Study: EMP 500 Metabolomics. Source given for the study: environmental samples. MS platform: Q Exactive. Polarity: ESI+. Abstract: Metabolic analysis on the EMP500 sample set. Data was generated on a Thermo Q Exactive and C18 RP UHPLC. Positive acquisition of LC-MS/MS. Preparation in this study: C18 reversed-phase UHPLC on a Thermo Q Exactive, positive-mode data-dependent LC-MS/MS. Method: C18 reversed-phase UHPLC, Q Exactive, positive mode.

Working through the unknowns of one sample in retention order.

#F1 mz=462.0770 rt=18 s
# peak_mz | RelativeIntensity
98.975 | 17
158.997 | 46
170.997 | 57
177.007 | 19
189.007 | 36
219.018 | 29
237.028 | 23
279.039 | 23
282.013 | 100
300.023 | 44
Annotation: Neutral losses: C6H10O5 to 300.023, C6H12O6 to 282.013. No confident formula. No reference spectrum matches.

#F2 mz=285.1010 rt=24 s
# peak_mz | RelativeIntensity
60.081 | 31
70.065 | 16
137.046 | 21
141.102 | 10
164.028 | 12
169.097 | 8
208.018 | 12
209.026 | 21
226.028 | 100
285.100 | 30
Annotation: Neutral losses: C3H9N to 226.028. By mass alone: 70.065 C4H8N+, 60.081 C3H10N+. Formula candidates: C11H17N4O3S+ (score 0.17, explains 90%). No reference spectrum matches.

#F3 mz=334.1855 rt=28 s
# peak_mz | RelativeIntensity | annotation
58.066 | 9 | 
59.073 | 4 | 
71.049 | 8 | C4H7O+
99.044 | 6 | C5H7O2+
118.086 | 4 | 
144.102 | 12 | 
162.112 | 5 | C7H16NO3+
236.149 | 77 | C10H22NO5+
316.175 | 32 | C15H26NO6+
334.186 | 100 | C15H28NO7+ precursor
Annotation: Tentative composition C15H28NO7+. This spectrum alone may not be enough to confirm it. Confidence 0.71.

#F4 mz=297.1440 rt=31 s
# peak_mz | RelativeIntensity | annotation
70.065 | 83 | C4H8N+
87.044 | 7 | C4H7O2+
116.071 | 29 | C5H10NO2+
128.071 | 6 | C6H10NO2+
152.057 | 28 | 
154.086 | 29 | C8H12NO2+
208.059 | 7 | 
213.123 | 100 | C10H17N2O3+
226.069 | 20 | 
297.144 | 20 | C14H21N2O5+ precursor
Annotation: Ion C14H21N2O5+, likely [M+H]+ of C14H20N2O5; structure open. Confidence 0.82.

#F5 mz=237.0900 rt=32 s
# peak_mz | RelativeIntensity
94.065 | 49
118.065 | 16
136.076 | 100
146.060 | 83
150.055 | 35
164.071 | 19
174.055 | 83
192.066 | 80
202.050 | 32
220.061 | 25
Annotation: Reads as calcium adduct ion (CaC7H19NO5+). Confidence 0.56.

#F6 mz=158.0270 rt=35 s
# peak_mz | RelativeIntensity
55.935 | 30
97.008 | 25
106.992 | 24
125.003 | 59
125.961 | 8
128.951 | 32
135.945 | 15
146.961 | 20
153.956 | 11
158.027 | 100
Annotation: Tentative composition C6H8NO2S+. Much of the strong signal is not assigned to this ion.

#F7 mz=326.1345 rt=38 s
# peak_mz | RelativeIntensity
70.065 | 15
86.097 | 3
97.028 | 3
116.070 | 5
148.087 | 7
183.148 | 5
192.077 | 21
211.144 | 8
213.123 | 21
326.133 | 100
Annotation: By mass alone: 148.087 C8H10N3+, 116.070 C5H10NO2+, 86.097 C5H12N+, 70.065 C4H8N+. Formula candidates: C14H20N3O6+ (score 0.34, explains 93%). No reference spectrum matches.

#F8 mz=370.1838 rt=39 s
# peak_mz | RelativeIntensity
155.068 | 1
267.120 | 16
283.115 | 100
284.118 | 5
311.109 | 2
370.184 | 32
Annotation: Formula candidates: C22H28NO2S+ (score 0.23, explains 82%). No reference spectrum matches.

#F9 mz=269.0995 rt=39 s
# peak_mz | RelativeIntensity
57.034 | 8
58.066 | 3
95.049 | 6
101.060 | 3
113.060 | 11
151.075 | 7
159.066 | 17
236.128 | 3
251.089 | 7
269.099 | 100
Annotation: Neutral losses: H2O to 251.089. By mass alone: 58.066 C3H8N+, 57.034 C3H5O+. No confident formula. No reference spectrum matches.

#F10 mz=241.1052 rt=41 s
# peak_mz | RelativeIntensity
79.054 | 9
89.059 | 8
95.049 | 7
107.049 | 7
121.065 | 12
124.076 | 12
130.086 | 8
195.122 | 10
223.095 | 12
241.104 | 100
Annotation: Neutral losses: H2O to 223.095. By mass alone: 89.059 C4H9O2+, 79.054 C6H7+. No confident formula. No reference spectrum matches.

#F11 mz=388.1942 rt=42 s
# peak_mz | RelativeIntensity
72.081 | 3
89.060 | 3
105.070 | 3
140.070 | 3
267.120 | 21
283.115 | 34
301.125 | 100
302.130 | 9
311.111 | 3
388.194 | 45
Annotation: Tentative composition C17H27N5NaO4+. Another ion of the same compound would help confirm this.

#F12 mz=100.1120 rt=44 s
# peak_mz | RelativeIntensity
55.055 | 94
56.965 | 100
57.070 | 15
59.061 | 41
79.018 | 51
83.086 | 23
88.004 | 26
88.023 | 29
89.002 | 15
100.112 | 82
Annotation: Tentative composition C6H14N+. Possibly formed in the source.

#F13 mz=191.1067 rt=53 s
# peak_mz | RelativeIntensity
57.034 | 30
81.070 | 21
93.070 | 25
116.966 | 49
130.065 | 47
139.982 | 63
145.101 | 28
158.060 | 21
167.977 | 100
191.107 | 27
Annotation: Ion formula C12H15O2+; adduct and structure open. Much of the strong signal is not assigned to this ion.

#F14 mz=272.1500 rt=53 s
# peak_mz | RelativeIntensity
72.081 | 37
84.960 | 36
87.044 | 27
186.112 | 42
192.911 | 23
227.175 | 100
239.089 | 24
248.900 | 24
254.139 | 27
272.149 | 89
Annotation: Neutral losses: H2O to 254.139. By mass alone: 87.044 C4H7O2+, 72.081 C4H10N+. No confident formula. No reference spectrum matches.

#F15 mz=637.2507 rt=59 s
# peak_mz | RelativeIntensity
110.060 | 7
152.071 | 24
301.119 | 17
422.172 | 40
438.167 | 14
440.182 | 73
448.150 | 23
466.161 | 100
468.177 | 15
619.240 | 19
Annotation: Neutral losses: H2O to 619.240. Formula candidates: C35H38N2NaO8+ (score 0.24, explains 97%); C32H37N4O10+ (score 0.10, explains 92%). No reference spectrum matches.

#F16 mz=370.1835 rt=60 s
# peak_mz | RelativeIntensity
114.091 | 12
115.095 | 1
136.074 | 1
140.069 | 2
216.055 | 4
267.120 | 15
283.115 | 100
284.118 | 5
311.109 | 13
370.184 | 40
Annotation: Neutral losses: C3H9N to 311.109. Formula candidates: C22H28NO2S+ (score 0.50, explains 69%). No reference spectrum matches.

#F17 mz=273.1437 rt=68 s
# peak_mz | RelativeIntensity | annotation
70.066 | 17 | C4H8N+
72.081 | 10 | C4H10N+
84.960 | 15 | 
98.096 | 36 | C6H12N+
112.087 | 10 | 
126.091 | 100 | C7H12NO+
181.086 | 10 | C10H13O3+
229.118 | 10 | C10H17N2O4+
232.928 | 19 | 
250.939 | 11 | 
Annotation: Ion C12H21N2O5+, likely [M+H]+ of C12H20N2O5; structure open. Confidence 0.83.

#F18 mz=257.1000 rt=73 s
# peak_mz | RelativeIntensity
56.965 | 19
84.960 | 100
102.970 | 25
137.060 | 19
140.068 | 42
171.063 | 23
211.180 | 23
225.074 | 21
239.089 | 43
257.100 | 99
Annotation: Neutral losses: H2O to 239.089, CH4O to 225.074. No confident formula. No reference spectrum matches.

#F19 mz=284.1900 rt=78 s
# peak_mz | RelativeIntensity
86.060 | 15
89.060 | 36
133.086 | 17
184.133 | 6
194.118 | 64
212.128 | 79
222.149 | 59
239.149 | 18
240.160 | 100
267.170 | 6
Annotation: No confident formula. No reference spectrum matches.

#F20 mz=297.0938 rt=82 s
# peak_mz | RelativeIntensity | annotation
103.039 | 10 | C4H7O3+
131.085 | 7 | C10H11+
137.060 | 29 | C8H9O2+
177.092 | 11 | C11H13O2+
205.086 | 12 | C12H13O3+
232.929 | 14 | 
250.939 | 7 | 
251.089 | 14 | C11H16NaO5+
279.085 | 29 | C12H16NaO6+
297.094 | 100 | C12H18NaO7+ precursor
Annotation: Tentative composition C12H18NaO7+. Confidence 0.59.

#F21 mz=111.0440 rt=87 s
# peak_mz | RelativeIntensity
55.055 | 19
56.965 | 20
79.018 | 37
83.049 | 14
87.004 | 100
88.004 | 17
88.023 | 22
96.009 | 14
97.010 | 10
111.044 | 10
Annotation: Tentative composition C6H7O2+. Possibly formed in the source. Much of the strong signal is not assigned to this ion.

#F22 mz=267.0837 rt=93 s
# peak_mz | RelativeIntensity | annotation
57.034 | 3 | C3H5O+
81.034 | 4 | C5H5O+
89.060 | 6 | C4H9O2+
95.049 | 3 | C6H7O+
107.049 | 3 | C7H7O+
133.065 | 12 | C9H9O+
147.081 | 8 | C10H11O+
175.075 | 8 | C11H11O2+
249.111 | 11 | 
267.084 | 100 | C11H16NaO6+ precursor
Annotation: Tentative composition C11H16NaO6+. Confidence 0.57.

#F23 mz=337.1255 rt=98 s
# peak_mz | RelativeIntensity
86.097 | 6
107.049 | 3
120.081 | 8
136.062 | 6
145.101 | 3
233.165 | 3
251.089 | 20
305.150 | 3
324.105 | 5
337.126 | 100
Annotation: By mass alone: 145.101 C11H13+, 120.081 C8H10N+, 86.097 C5H12N+. No confident formula. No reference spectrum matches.

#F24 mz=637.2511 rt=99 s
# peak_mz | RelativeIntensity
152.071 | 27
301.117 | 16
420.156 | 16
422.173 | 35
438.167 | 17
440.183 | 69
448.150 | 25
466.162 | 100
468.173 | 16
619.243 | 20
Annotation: Neutral losses: H2O to 619.243. Formula candidates: C32H37N4O10+ (score 0.09, explains 100%). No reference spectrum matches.

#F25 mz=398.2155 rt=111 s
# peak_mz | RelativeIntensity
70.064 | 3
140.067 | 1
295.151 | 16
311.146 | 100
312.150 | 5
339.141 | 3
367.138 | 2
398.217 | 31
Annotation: Formula candidates: C24H32NO2S+ (score 0.10, explains 79%). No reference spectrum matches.

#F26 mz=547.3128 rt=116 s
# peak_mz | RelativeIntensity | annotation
72.081 | 44 | C4H10N+
84.081 | 84 | C5H10N+
116.071 | 57 | C5H10NO2+
210.113 | 100 | C11H16NO3+
227.139 | 94 | C11H19N2O3+
317.186 | 36 | C18H25N2O3+
345.181 | 37 | C19H25N2O4+
373.176 | 28 | C20H25N2O5+
488.240 | 83 | C25H34N3O7+
547.313 | 56 | C28H43N4O7+ precursor
Annotation: Tentative composition C28H43N4O7+. Confidence 0.57.

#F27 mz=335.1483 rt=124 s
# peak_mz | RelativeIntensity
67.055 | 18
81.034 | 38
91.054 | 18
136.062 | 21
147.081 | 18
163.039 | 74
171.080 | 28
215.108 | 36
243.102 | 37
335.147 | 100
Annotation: By mass alone: 91.054 C7H7+, 67.055 C5H7+. No confident formula. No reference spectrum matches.

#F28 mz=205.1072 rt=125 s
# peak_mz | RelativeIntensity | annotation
59.050 | 82 | C3H7O+
67.055 | 64 | C5H7+
71.049 | 43 | C4H7O+
81.070 | 100 | C6H9+
85.065 | 63 | C5H9O+
87.044 | 67 | C4H7O2+
101.060 | 60 | C5H9O2+
133.101 | 57 | 
137.060 | 62 | C8H9O2+
151.112 | 36 | 
Annotation: Ion C9H17O5+, likely [M+H]+ of C9H16O5; structure open. Confidence 0.84.

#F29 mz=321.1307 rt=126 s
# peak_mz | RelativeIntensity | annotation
67.055 | 12 | C5H7+
79.054 | 9 | C6H7+
81.070 | 11 | C6H9+
91.054 | 9 | C7H7+
105.070 | 9 | C8H9+
109.065 | 11 | C7H9O+
113.060 | 9 | C6H9O2+
131.086 | 10 | C10H11+
303.159 | 15 | 
321.131 | 100 | C15H22NaO6+ precursor
Annotation: Tentative composition C15H22NaO6+. This scan alone may not settle the call. Confidence 0.71.

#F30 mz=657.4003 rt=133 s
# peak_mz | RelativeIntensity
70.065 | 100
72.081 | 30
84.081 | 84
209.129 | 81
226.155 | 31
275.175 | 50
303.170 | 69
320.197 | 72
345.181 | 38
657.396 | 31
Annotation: By mass alone: 84.081 C5H10N+, 72.081 C4H10N+, 70.065 C4H8N+. No confident formula. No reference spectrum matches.

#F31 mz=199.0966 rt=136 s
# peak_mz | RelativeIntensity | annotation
57.034 | 32 | C3H5O+
71.049 | 100 | C4H7O+
79.054 | 23 | C6H7+
85.029 | 82 | C4H5O2+
93.070 | 40 | C7H9+
96.044 | 30 | 
107.086 | 27 | C8H11+
111.044 | 40 | C6H7O2+
113.023 | 30 | C5H5O3+
152.107 | 58 | 
Annotation: Ion C10H15O4+, likely [M+H]+ of C10H14O4; structure open. Confidence 0.84.

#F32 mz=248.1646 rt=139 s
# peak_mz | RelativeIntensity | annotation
67.055 | 27 | C5H7+
81.070 | 4 | C6H9+
109.101 | 44 | C8H13+
110.105 | 7 | 
148.112 | 43 | 
155.107 | 6 | C9H15O2+
173.117 | 17 | 
229.144 | 14 | 
230.147 | 4 | 
248.165 | 100 | C15H22NO2+ precursor
Annotation: Tentative composition C15H22NO2+. Another ion of the same compound would help confirm this. Confidence 0.70.

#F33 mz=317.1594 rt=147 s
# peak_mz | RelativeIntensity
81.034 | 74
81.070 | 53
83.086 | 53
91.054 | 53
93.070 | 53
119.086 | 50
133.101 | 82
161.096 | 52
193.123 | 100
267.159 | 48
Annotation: By mass alone: 133.101 C10H13+, 119.086 C9H11+, 93.070 C7H9+, 91.054 C7H7+, 83.086 C6H11+, 81.070 C6H9+. No confident formula. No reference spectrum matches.

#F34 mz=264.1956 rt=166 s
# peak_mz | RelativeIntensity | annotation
67.055 | 7 | C5H7+
79.054 | 7 | C6H7+
81.070 | 7 | C6H9+
91.054 | 9 | C7H7+
105.070 | 7 | C8H9+
107.049 | 7 | C7H7O+
119.086 | 7 | C9H11+
145.101 | 11 | C11H13+
150.128 | 19 | C10H16N+
264.196 | 100 | C16H26NO2+ precursor
Annotation: Ion C16H26NO2+, likely [M+H]+ of C16H25NO2; structure open. Confidence 0.82.
